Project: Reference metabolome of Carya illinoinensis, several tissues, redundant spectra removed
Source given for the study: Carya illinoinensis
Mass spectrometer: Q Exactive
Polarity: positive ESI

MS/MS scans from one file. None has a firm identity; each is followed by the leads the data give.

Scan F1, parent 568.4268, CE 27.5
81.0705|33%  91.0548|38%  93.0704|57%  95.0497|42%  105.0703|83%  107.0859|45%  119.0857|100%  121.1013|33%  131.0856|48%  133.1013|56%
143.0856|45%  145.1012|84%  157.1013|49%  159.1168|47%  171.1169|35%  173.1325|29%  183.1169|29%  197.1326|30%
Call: By mass alone: 173.1325 C13H17+, 171.1169 C13H15+, 159.1168 C12H15+, 157.1013 C12H13+, 145.1012 C11H13+, 143.0856 C11H11+, 133.1013 C10H13+, 131.0856 C10H11+, 121.1013 C9H13+, 119.0857 C9H11+, 107.0859 C8H11+, 105.0703 C8H9+, 95.0497 C6H7O+, 93.0704 C7H9+, 91.0548 C7H7+.

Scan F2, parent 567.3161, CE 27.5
55.0551|25% [C4H7+]  67.0550|100% [C5H7+]  69.0343|19% [C4H5O+]  79.0549|34% [C6H7+]  81.0341|54% [C5H5O+]  81.0705|58% [C6H9+]  83.0498|13% [C5H7O+]  83.0862|15% [C6H11+]  91.0548|26% [C7H7+]  93.0704|36% [C7H9+]
95.0861|16% [C7H11+]  105.0703|14% [C8H9+]  107.0858|23% [C8H11+]  109.1015|50% [C8H13+]  149.1327|14% [C11H17+]  173.1174|19% [C9H17O3+]  181.0494|61% [C9H9O4+]  567.3163|90% [C30H47O10+ (precursor)]
Call: Tentative composition C30H47O10+.

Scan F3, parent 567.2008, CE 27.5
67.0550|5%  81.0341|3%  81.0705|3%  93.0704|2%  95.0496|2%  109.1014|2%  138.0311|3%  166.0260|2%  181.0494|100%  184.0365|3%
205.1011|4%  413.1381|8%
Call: Candidate ion formulas, none certain: C34H31O8+ 0.80. Top candidate: [M+H]+ of C34H30O8. Under C34H31O8+: fragments: 413.1381 C26H21O5+, 181.0494 C9H9O4+, 67.0550 C5H7+.

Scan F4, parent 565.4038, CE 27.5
67.0550|30% [C5H7+]  81.0705|40% [C6H9+]  91.0547|31% [C7H7+]  93.0705|36% [C7H9+]  95.0861|31% [C7H11+]  105.0703|54% [C8H9+]  107.0858|33% [C8H11+]  119.0857|54% [C9H11+]  121.1014|42% [C9H13+]  131.0857|22% [C10H11+]
133.1011|34% [C10H13+]  143.0857|25% [C11H11+]  145.1011|36% [C11H13+]  157.1012|32% [C12H13+]  159.1166|21% [C12H15+]  221.1542|26% [C14H21O2+]  315.0500|22%  565.4051|100% [C40H53O2+ (precursor)]
Call: Tentatively CC(C#CC1=C(C)CC(O)CC1(C)C)=CC=CC(C)=CC=CC=C(C)C=CC=C(C)C#CC1C(C)=CC(O)CC1(C)C or a related isomer (C40H52O2, [M+H]+). Class: Prenol lipids.
Structure candidates, most likely first: violaxanthin, CC(C=CC=C(C)C=CC12OC1(C)CC(O)CC2(C)C)=CC=CC=C(C)C=CC=C(C)C=CC12OC1(C)CC(O)CC2(C)C as [M+H-2H2O]+, p=5%; CC(C#CC1=C(C)CC(O)CC1(C)C)=CC=CC(C)=CC=CC=C(C)C=CC=C(C)C#CC1C(C)=CC(O)CC1(C)C as [M+H]+, p=5%; other, p=90%

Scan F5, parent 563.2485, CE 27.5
89.0392|6% [C7H5+]  117.0338|16% [C8H5O+]  145.0284|43% [C9H5O2+]  149.0594|6% [C9H9O2+]  177.0547|100% [C10H9O3+]  195.0650|2%  321.0974|3%  339.1076|7% [C16H19O8+]
Call: C29H39O11+; most likely C29H38O11 as [M+H]+. No structure assigned.

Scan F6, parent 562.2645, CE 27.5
91.0547|9% [C7H7+]  103.0547|14% [C8H7+]  119.0493|40% [C8H7O+]  121.0650|100% [C8H9O+]  131.0491|23% [C9H7O+]  137.0597|64% [C8H9O2+]  147.0441|69% [C9H7O2+]  153.0545|9% [C8H9O3+]  163.0752|26% [C10H11O2+]  167.0699|9% [C9H11O3+]
179.0703|97% [C10H11O3+]  189.0910|10% [C12H13O2+]  207.1015|9% [C12H15O3+]  223.0962|85% [C12H15O4+]  227.0707|8% [C14H11O3+]  259.0971|19% [C15H15O4+]  339.1594|12% [C21H23O4+]  357.1693|75% [C21H25O5+]
Call: C29H40NO10+; most likely C29H36O10 as [M+NH4]+. No structure assigned.

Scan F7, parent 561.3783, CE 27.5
55.0551|50% [C4H7+]  67.0550|89% [C5H7+]  79.0549|65% [C6H7+]  81.0341|53% [C5H5O+]  81.0705|86% [C6H9+]  91.0548|87% [C7H7+]  93.0704|64% [C7H9+]  95.0860|49% [C7H11+]  105.0702|72% [C8H9+]  107.0859|42% [C8H11+]
119.0857|67% [C9H11+]  131.0856|49% [C10H11+]  133.1011|42% [C10H13+]  147.1167|52% [C11H15+]  193.1220|41% [C12H17O2+]  211.1324|55% [C12H19O3+]  259.2056|48% [C18H27O+]  543.3682|100% [C33H51O6+]
Call: C33H53O7+; most likely C33H52O7 as [M+H]+. No structure assigned.

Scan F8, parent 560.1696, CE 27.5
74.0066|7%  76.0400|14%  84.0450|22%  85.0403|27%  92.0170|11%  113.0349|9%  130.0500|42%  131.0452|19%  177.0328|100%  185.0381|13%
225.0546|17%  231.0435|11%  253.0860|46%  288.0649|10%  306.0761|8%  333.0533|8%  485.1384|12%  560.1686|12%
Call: Losses from the precursor: C2H5NO2 to 485.1384. By mass alone: 130.0500 C5H8NO3+, 113.0349 C4H5N2O2+. Candidate ion formulas, none certain: C26H30N3O9S+ 0.11.

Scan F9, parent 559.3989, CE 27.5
55.0551|31% [C4H7+]  67.0550|100% [C5H7+]  69.0706|26% [C5H9+]  79.0549|82% [C6H7+]  81.0705|85% [C6H9+]  91.0548|69% [C7H7+]  93.0704|82% [C7H9+]  95.0496|27% [C6H7O+]  95.0861|58% [C7H11+]  105.0703|48% [C8H9+]
107.0860|36% [C8H11+]  109.1014|26% [C8H13+]  119.0859|34% [C9H11+]  121.1013|22% [C9H13+]  145.1011|24% [C11H13+]  147.1168|28% [C11H15+]  335.2581|40% [C21H35O3+]  541.3918|55%
Call: Tentative composition C34H55O6+.

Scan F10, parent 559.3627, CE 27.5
55.0551|56% [C4H7+]  67.0551|76% [C5H7+]  69.0706|46% [C5H9+]  79.0549|89% [C6H7+]  81.0342|67% [C5H5O+]  81.0705|88% [C6H9+]  91.0548|87% [C7H7+]  93.0704|62% [C7H9+]  95.0497|44% [C6H7O+]  95.0861|45% [C7H11+]
105.0703|83% [C8H9+]  107.0859|58% [C8H11+]  119.0857|54% [C9H11+]  131.0856|46% [C10H11+]  147.1169|46% [C11H15+]  275.2004|73% [C18H27O2+]  541.3530|66% [C33H49O6+]  559.3630|100% [C33H51O7+ (precursor)]
Call: Tentative composition C33H51O7+.

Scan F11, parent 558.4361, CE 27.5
55.0550|15% [C4H7+]  57.0707|24% [C4H9+]  67.0551|20% [C5H7+]  71.0862|18% [C5H11+]  81.0340|42% [C5H5O+]  81.0706|24% [C6H9+]  83.0861|23% [C6H11+]  85.0290|15% [C4H5O2+]  91.0546|22% [C7H7+]  93.0703|16% [C7H9+]
95.0496|18% [C6H7O+]  95.0860|20% [C7H11+]  105.0704|20% [C8H9+]  193.1222|44% [C12H17O2+]  211.1326|54% [C12H19O3+]  285.1694|65% [C15H25O5+]  313.2733|100% [C19H37O3+]  523.3994|71% [C31H55O6+]
Call: Tentative composition C31H60NO7+.

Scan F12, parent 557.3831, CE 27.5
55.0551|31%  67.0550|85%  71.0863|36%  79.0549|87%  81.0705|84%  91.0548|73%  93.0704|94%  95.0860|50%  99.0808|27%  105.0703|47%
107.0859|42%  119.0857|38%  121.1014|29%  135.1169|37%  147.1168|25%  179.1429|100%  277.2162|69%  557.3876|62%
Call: By mass alone: 147.1168 C11H15+, 135.1169 C10H15+, 121.1014 C9H13+, 119.0857 C9H11+, 107.0859 C8H11+, 105.0703 C8H9+, 99.0808 C6H11O+, 95.0860 C7H11+, 93.0704 C7H9+, 91.0548 C7H7+.

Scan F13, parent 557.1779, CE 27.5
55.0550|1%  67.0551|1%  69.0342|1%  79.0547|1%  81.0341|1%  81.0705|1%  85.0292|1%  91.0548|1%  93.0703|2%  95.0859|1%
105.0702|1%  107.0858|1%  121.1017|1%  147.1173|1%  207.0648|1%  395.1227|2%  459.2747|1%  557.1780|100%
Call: By mass alone: 147.1173 C11H15+, 121.1017 C9H13+, 107.0858 C8H11+, 105.0702 C8H9+, 95.0859 C7H11+, 93.0703 C7H9+, 79.0547 C6H7+.

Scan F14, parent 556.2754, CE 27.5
71.0499|4%  79.0549|3%  81.0344|4% [C5H5O+]  81.0705|8% [C6H9+]  91.0547|12% [C7H7+]  93.0705|6% [C7H9+]  95.0862|4% [C7H11+]  107.0856|5% [C8H11+]  119.0494|20% [C8H7O+]  135.1169|5% [C10H15+]
140.0707|7% [C7H10NO2+]  147.0443|16% [C9H7O2+]  153.1272|19% [C10H17O+]  158.0813|5% [C7H12NO3+]  175.0391|34% [C10H7O3+]  207.0652|100% [C11H11O4+]  369.1173|13% [C17H21O9+]  556.2776|10% [C27H42NO11+ (precursor)]
Call: Tentative composition C27H42NO11+.

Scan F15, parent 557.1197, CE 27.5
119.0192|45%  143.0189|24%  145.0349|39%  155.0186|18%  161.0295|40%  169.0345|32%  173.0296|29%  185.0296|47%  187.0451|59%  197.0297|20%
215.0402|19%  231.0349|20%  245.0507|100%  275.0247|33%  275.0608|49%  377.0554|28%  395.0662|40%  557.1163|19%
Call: Unknown.

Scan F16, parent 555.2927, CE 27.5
57.0707|28% [C4H9+]  67.0550|19% [C5H7+]  69.0707|12% [C5H9+]  71.0863|23% [C5H11+]  79.0549|10% [C6H7+]  81.0705|22% [C6H9+]  83.0862|11% [C6H11+]  85.1018|10% [C6H13+]  91.0548|10% [C7H7+]  93.0705|11% [C7H9+]
95.0860|24% [C7H11+]  98.9846|79% [H4O4P+]  105.0703|10% [C8H9+]  109.1015|10% [C8H13+]  155.0103|100% [C3H8O5P+]  239.2369|11% [C16H31O+]  275.2004|12% [C18H27O2+]  313.2736|66% [C19H37O3+]
Call: Likely the lipid LPI 16:0 (C25H49O12P, [M+H-H2O]+).

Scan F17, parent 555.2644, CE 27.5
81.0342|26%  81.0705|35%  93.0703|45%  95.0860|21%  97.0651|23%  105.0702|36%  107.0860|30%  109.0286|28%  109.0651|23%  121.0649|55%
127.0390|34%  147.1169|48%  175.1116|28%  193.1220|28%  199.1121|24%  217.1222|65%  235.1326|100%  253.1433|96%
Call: Candidate ion formulas, none certain: C24H43O14+ 0.90. Top candidate: [M+H]+ of C24H42O14. Under C24H43O14+: main product ions: 253.1433 C14H21O4+, 235.1326 C14H19O3+, 217.1222 C14H17O2+, 199.1121 C14H15O+, 193.1220 C12H17O2+, 175.1116 C12H15O+, 147.1169 C11H15+, 127.0390 C6H7O3+, 121.0649 C8H9O+, 109.0651 C7H9O+, 109.0286 C6H5O2+, 107.0860 C8H11+, 105.0702 C8H9+, 97.0651 C6H9O+, 95.0860 C7H11+, 93.0703 C7H9+, 81.0705 C6H9+, 81.0342 C5H5O+.

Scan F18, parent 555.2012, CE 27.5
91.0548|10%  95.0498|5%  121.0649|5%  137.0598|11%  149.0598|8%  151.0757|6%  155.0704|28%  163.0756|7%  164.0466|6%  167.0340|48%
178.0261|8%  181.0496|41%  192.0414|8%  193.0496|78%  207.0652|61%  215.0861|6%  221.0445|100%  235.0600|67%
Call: Candidate ion formulas, none certain: C33H31O8+ 0.87. Top candidate: [M+H]+ of C33H30O8. Under C33H31O8+: main product ions: 235.0600 C12H11O5+, 221.0445 C11H9O5+, 215.0861 C17H11+, 207.0652 C11H11O4+, 193.0496 C10H9O4+, 181.0496 C9H9O4+, 167.0340 C8H7O4+, 163.0756 C10H11O2+, 155.0704 C8H11O3+, 151.0757 C9H11O2+, 149.0598 C9H9O2+, 137.0598 C8H9O2+, 121.0649 C8H9O+, 95.0498 C6H7O+, 91.0548 C7H7+.

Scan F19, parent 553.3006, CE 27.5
69.0344|7% [C4H5O+]  79.0549|14% [C6H7+]  81.0705|13% [C6H9+]  93.0704|7% [C7H9+]  95.0496|8% [C6H7O+]  95.0860|6% [C7H11+]  105.0703|10% [C8H9+]  107.0859|8% [C8H11+]  121.0648|9% [C8H9O+]  121.1013|23% [C9H13+]
123.1172|8% [C9H15+]  133.0648|100% [C9H9O+]  149.0962|8% [C10H13O+]  163.1118|9% [C11H15O+]  167.1067|15% [C10H15O2+]  189.1273|30% [C13H17O+]  191.1429|32% [C13H19O+]  207.1379|33% [C13H19O2+]
Call: Tentative composition C29H45O10+.

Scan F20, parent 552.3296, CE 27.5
60.0816|7% [C3H10N+]  71.0737|2%  86.0970|29% [C5H12N+]  98.9845|3%  104.1074|4%  124.9999|20% [C2H6O4P+]  184.0733|100% [C5H15NO4P+]  464.2411|2%
Call: Tentatively the lipid PC 18:1;O (C26H50NO9P, [M+H]+).

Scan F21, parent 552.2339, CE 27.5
110.0968|5% [C7H12N+]  138.0913|8% [C8H12NO+]  166.0863|8% [C9H12NO2+]  237.1021|6% [C15H13N2O+]  265.0970|7% [C16H13N2O2+]  267.1129|5% [C16H15N2O2+]  279.1125|8% [C17H15N2O2+]  283.1078|5% [C16H15N2O3+]  311.1022|5% [C17H15N2O4+]  327.1339|6% [C18H19N2O4+]
335.1023|7% [C19H15N2O4+]  339.1337|42% [C19H19N2O4+]  355.1285|13% [C19H19N2O5+]  367.1286|30% [C20H19N2O5+]  488.1818|13% [C27H26N3O6+]  492.2126|5% [C27H30N3O6+]  520.2078|100% [C28H30N3O7+]  552.2341|6% [C29H34N3O8+ (precursor)]
Call: C29H34N3O8+; most likely C29H33N3O8 as [M+H]+. No structure assigned. Class: Tetrapyrroles and derivatives.

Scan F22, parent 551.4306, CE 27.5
55.0551|16% [C4H7+]  57.0708|39% [C4H9+]  67.0550|28% [C5H7+]  69.0707|12% [C5H9+]  71.0863|29% [C5H11+]  79.0549|15% [C6H7+]  81.0342|43% [C5H5O+]  81.0705|33% [C6H9+]  83.0862|22% [C6H11+]  85.0290|22% [C4H5O2+]
85.1018|14% [C6H13+]  91.0548|19% [C7H7+]  95.0497|17% [C6H7O+]  95.0861|25% [C7H11+]  105.0703|14% [C8H9+]  193.1224|35% [C12H17O2+]  211.1328|46% [C12H19O3+]  551.4306|100% [C33H59O6+ (precursor)]
Call: Tentative composition C33H59O6+.

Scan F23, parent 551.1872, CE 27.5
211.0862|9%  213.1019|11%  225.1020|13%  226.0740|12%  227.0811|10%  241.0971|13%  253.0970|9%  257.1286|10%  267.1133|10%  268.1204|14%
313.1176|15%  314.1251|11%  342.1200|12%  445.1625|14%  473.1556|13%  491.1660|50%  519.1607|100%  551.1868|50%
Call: Losses from the precursor: CH4O to 519.1607, C2H4O2 to 491.1660.

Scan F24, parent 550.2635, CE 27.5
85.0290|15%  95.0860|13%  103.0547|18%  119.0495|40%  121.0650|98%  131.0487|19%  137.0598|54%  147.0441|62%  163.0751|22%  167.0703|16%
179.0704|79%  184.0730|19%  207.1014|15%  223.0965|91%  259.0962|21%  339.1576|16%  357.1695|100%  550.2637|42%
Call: By mass alone: 137.0598 C8H9O2+, 121.0650 C8H9O+, 103.0547 C8H7+, 95.0860 C7H11+. Candidate ion formulas, none certain: C28H40NO10+ 0.29.

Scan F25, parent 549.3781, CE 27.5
57.0343|15% [C3H5O+]  73.0291|33% [C3H5O2+]  81.0706|15% [C6H9+]  85.0654|22% [C5H9O+]  93.0704|18% [C7H9+]  95.0860|18% [C7H11+]  105.0702|15% [C8H9+]  107.0859|22% [C8H11+]  119.0857|21% [C9H11+]  121.1014|13% [C9H13+]
133.1011|18% [C10H13+]  135.1169|18% [C10H15+]  147.1169|14% [C11H15+]  149.1325|15% [C11H17+]  189.1637|29% [C14H21+]  399.3255|17% [C27H43O2+]  417.3361|93% [C27H45O3+]  549.3793|100% [C32H53O7+ (precursor)]
Call: C32H53O7+; most likely C32H52O7 as [M+H]+. No structure assigned.
